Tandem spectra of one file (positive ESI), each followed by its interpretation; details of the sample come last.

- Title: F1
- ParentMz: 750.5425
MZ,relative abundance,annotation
81.0699,23,
83.0843,24,
93.0690,29,
107.0842,44,
120.9650,106,
124.9979,61,
133.1031,24,
164.0067,123,
166.0606,22,
176.9902,25,
184.0728,1000,C5H15NO4P+
185.0770,53,
279.2705,52,
280.2703,81,
361.2709,130,
362.2737,57,
364.2662,36,
385.2715,54,C18H42O6P+
386.2792,28,
390.2742,24,
568.5116,38,
606.4948,50,
607.4960,26,
609.5232,255,C41H69O3+
610.5287,77,
611.5294,26,
703.4771,32,
704.4777,44,
746.5130,86,
747.4044,22,
747.5171,379,
747.6102,38,
748.4309,26,
748.5210,149,
748.5930,49,
750.5491,157,C43H77NO7P+ precursor
//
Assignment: Ion formula probably C43H77NO7P+. It comes off at 808 s.

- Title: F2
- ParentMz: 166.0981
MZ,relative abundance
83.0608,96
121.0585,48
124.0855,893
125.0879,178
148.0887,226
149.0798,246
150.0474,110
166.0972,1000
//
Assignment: Ion formula probably C8H12N3O+. This scan alone may not settle the call. It comes off at 808 s.

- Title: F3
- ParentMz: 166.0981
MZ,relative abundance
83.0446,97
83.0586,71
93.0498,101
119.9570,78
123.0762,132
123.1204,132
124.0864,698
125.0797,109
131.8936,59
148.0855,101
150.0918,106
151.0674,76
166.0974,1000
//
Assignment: Ion formula probably C8H12N3O+. This scan alone may not settle the call. It comes off at 809 s.

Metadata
Species: Homo sapiens
Acquired on: maXis 4G
Preparation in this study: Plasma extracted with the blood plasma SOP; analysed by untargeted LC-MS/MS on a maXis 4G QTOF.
Sample: material: blood plasma; clinical group: liver cirrhosis
Project: Nobel twin study blood plasma
